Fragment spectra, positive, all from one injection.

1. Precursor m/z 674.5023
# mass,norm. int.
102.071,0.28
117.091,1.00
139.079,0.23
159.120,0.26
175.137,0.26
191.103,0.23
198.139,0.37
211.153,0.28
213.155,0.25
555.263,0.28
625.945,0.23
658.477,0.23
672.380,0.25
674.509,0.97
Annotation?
The ion is C33H72NO12+. A better scan would help confirm this. It comes off at 316 s.

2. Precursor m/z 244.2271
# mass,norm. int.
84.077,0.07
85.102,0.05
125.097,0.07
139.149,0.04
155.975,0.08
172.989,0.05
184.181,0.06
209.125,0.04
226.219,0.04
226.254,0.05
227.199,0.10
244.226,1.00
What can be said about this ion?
The ion is C14H30NO2+. It comes off at 317 s.

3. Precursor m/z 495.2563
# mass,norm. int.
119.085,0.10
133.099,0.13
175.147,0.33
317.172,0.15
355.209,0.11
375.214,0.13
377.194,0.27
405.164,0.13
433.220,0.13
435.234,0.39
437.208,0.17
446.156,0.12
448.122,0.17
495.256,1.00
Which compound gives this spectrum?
Ion formula probably C24H40NaO9+. A better scan would help confirm this. It comes off at 319 s.
Peak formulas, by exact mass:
  m/z 495.256 C24H40NaO9+ precursor
  m/z 435.234 C22H36NaO7+ (loss of C2H4O2)
  m/z 317.172 C17H26NaO4+ (loss of C7H14O5)
  m/z 175.147 C13H19+
  m/z 119.085 C9H11+

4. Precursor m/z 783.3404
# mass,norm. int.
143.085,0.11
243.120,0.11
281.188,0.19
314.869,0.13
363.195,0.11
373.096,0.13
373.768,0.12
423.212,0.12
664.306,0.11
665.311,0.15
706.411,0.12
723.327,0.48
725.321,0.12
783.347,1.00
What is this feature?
Fragments with one fitting formula: 143.085 C11H11+. No formula scored well. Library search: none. It comes off at 319 s.

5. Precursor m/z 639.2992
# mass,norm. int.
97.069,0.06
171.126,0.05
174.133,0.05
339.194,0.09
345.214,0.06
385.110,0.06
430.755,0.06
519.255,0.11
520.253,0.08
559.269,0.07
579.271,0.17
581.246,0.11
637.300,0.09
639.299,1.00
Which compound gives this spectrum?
Ion formula probably C30H48NaO13+. A better scan would help confirm this. It comes off at 320 s.

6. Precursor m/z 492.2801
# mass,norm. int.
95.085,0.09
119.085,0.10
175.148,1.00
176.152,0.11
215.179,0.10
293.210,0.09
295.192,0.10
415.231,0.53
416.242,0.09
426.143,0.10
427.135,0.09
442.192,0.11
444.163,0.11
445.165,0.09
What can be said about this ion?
Ion C23H42NO10+, likely [M+NH4]+ of C23H38O10; structure open. A better scan would help confirm this. It comes off at 323 s.
Peak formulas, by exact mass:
  m/z 415.231 C21H35O8+ (loss of C2H7NO2)
  m/z 293.210 C18H29O3+ (loss of C5H13NO7)
  m/z 215.179 C16H23+
  m/z 175.148 C13H19+
  m/z 119.085 C9H11+
  m/z 95.085 C7H11+

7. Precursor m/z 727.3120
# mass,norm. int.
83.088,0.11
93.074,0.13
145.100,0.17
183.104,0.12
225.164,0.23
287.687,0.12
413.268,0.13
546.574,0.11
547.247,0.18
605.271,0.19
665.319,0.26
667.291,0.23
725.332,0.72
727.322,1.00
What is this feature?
Losses from the precursor: C2H4O2 to 667.291, C6H12O6 to 547.247. Fragments with one fitting formula: 145.100 C11H13+. No formula scored well. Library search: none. It comes off at 323 s.

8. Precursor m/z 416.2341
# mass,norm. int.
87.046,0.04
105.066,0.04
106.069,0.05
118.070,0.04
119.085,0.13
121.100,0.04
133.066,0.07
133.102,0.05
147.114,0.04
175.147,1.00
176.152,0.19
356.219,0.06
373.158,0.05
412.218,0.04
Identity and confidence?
Ion C23H34N3O2S+, likely [M+H]+ of C23H33N3O2S; structure open. It comes off at 324 s.
Possible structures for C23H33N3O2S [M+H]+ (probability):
  0.53 Cc1cc(C(C)(C)C)cc(C)c1CN1CCN(c2ccc(S(N)(=O)=O)cc2)CC1
  0.47 something else
Peak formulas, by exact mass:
  m/z 175.147 C13H19+
  m/z 133.102 C10H13+
  m/z 121.100 C9H13+
  m/z 119.085 C9H11+
  m/z 106.069 C4H12NS+
  m/z 105.066 C3H9N2O2+

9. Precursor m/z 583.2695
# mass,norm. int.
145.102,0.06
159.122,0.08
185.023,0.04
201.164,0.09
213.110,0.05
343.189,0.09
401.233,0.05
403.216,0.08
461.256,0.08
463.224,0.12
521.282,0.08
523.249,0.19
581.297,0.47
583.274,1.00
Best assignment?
Ion formula probably C27H44NaO12+. A better scan would help confirm this. It comes off at 326 s.

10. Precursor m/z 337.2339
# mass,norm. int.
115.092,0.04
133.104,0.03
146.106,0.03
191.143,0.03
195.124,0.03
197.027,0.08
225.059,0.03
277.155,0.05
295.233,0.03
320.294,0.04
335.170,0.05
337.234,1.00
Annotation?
Ion formula probably C18H34NaO4+. A better scan would help confirm this. It comes off at 327 s.

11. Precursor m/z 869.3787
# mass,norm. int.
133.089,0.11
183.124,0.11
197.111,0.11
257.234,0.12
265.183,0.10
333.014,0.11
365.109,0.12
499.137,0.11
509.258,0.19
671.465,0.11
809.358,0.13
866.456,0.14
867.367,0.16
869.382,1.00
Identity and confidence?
Ion formula probably C40H62NaO19+. A better scan would help confirm this. It comes off at 328 s.
Peak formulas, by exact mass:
  m/z 869.382 C40H62NaO19+ precursor
  m/z 365.109 C14H21O11+

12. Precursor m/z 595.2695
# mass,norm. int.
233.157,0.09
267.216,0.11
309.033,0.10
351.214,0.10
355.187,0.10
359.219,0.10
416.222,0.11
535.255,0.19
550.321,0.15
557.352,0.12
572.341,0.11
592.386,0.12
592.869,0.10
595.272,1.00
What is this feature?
Ion formula probably C28H44NaO12+. A better scan would help confirm this. It comes off at 328 s.

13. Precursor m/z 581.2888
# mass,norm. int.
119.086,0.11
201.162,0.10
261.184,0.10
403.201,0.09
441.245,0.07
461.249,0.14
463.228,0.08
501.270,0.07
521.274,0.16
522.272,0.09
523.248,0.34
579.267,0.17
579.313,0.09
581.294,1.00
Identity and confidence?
Fragments with one fitting formula: 119.086 C9H11+. No formula scored well. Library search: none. It comes off at 329 s.

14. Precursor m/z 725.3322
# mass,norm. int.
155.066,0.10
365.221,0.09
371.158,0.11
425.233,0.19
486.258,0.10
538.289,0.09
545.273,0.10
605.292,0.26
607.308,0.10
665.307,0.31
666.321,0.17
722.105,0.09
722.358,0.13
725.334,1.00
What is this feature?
Ion formula probably C34H54NaO15+. A better scan would help confirm this. It comes off at 329 s.

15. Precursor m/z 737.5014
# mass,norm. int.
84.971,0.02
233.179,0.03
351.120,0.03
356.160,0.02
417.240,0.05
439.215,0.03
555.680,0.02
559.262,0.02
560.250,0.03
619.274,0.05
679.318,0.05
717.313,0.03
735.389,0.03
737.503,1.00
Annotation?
Ion formula probably C36H74NaO13+. Another ion of the same compound would help confirm this. It comes off at 329 s.

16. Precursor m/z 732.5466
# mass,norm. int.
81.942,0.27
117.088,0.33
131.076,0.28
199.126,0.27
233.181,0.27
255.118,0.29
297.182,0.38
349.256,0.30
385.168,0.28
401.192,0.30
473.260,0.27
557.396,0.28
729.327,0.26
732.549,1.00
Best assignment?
Ion formula probably C36H78NO13+. A better scan would help confirm this. Some main peaks are unassigned, so the spectrum may be mixed. It comes off at 330 s.

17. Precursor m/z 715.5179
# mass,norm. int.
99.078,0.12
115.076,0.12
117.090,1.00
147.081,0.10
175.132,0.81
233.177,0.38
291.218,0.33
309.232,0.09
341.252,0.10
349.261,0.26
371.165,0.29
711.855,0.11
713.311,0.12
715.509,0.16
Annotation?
[M+H]+ of C36H74O13; best candidate, uncertain: PPG (12), CC(O)COC(C)COC(C)COC(C)COC(C)COC(C)COC(C)COC(C)COC(C)COC(C)COC(C)COC(C)CO. Likely class: Organooxygen compounds. It comes off at 330 s.
Possible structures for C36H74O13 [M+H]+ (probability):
  0.63 PPG (12), CC(O)COC(C)COC(C)COC(C)COC(C)COC(C)COC(C)COC(C)COC(C)COC(C)COC(C)COC(C)CO
  0.37 something else
Peak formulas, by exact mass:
  m/z 175.132 C9H19O3+
  m/z 147.081 C10H11O+
  m/z 117.090 C6H13O2+
  m/z 115.076 C6H11O2+

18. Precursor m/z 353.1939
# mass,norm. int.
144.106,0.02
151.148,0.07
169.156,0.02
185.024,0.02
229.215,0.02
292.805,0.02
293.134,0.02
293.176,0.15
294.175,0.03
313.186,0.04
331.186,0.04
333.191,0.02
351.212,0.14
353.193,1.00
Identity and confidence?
Ion formula probably C17H30NaO6+. It comes off at 331 s.

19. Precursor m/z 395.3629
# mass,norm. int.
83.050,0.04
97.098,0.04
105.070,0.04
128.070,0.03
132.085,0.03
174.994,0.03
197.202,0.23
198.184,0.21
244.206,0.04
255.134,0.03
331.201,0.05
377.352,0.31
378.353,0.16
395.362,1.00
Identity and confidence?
Ion formula probably C24H47N2O2+. A better scan would help confirm this. It comes off at 331 s.
Peak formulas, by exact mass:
  m/z 395.362 C24H47N2O2+ precursor
  m/z 377.352 C24H45N2O+ (loss of H2O)
  m/z 198.184 C12H24NO+ (loss of C12H23NO)
  m/z 197.202 C12H25N2+ (loss of C12H22O2)
  m/z 128.070 C6H10NO2+
  m/z 105.070 C8H9+
  m/z 83.050 C5H7O+

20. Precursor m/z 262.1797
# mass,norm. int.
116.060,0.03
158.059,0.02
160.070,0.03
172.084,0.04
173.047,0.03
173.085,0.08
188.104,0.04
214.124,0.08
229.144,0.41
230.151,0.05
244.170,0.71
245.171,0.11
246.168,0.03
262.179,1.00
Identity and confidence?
Ion formula probably C16H24NO2+. A better scan would help confirm this. It comes off at 333 s.
Peak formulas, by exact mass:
  m/z 262.179 C16H24NO2+ precursor
  m/z 244.170 C16H22NO+ (loss of H2O)
  m/z 229.144 C15H19NO+•

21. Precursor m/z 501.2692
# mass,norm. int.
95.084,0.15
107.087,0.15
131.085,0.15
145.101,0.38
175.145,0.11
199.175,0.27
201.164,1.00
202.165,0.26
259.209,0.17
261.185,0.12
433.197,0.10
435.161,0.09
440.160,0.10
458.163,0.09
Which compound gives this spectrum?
Ion formula probably C25H41O10+. It comes off at 334 s.
Peak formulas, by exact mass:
  m/z 261.185 C17H25O2+
  m/z 201.164 C15H21+
  m/z 145.101 C11H13+
  m/z 131.085 C10H11+

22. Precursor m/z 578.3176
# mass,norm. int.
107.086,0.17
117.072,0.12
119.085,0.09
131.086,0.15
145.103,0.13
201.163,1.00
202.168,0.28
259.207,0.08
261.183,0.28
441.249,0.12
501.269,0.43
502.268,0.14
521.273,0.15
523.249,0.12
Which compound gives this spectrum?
Ion formula probably C27H48NO12+. It comes off at 335 s.
Peak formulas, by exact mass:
  m/z 501.269 C25H41O10+ (loss of C2H7NO2)
  m/z 441.249 C23H37O8+ (loss of C4H11NO4)
  m/z 201.163 C15H21+
  m/z 131.086 C10H11+
  m/z 119.085 C9H11+
  m/z 107.086 C8H11+

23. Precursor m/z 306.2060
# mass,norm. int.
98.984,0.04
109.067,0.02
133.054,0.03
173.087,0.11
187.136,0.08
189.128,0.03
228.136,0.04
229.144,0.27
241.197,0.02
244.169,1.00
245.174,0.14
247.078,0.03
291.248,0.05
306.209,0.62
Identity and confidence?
Formula candidates: C18H28NO3+ 0.65. If right, neutral C18H27NO3, [M+H]+. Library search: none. It comes off at 335 s.

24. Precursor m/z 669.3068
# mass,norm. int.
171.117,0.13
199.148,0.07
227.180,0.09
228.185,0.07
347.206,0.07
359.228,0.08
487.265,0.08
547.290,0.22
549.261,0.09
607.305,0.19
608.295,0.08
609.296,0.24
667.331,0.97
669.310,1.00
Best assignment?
Ion formula probably C31H50NaO14+. A better scan would help confirm this. It comes off at 335 s.

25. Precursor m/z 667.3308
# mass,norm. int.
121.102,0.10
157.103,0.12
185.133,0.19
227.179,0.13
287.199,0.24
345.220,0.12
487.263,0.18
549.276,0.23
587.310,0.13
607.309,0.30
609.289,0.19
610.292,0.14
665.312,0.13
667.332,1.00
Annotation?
Ion formula probably C32H52NaO13+. A better scan would help confirm this. It comes off at 336 s.

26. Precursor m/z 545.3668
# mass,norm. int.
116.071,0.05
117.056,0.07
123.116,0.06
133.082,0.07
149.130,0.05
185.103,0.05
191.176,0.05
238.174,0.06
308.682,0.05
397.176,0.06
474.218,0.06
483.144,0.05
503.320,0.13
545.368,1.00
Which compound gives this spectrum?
Losses from the precursor: C3H6 to 503.320. Fragments with one fitting formula: 123.116 C9H15+, 116.071 C5H10NO2+. No formula scored well. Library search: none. It comes off at 337 s.

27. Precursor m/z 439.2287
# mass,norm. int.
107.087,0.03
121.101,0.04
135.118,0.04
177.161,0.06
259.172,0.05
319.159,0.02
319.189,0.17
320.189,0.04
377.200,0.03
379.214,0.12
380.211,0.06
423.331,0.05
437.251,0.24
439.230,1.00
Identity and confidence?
Ion formula probably C21H36NaO8+. A better scan would help confirm this. It comes off at 339 s.

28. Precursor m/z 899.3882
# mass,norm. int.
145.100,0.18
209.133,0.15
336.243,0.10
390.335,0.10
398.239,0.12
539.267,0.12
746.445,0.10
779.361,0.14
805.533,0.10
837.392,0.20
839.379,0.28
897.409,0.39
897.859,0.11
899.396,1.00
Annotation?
Fragments with one fitting formula: 145.100 C11H13+. No formula scored well. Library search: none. It comes off at 340 s.

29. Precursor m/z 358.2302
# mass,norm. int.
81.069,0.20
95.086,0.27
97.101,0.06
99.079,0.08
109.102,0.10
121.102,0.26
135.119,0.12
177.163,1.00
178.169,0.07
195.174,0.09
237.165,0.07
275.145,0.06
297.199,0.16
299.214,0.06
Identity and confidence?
Fragments with one fitting formula: 97.101 C7H13+, 95.086 C7H11+, 81.069 C6H9+. No formula scored well. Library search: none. It comes off at 341 s.

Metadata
Organism: Homo sapiens
MS platform: maXis
Study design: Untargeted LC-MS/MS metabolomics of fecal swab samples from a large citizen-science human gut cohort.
Preparation in this study: Dry fecal swabs extracted in 90% ethanol, resuspended in 50% methanol; reverse-phase C18 LC, positive electrospray, qTOF (maXis).
Material: feces
Extract: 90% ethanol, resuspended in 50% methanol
Clinical group: unhealthy (not otherwise specified)
Project: AmericanGut3K dataset
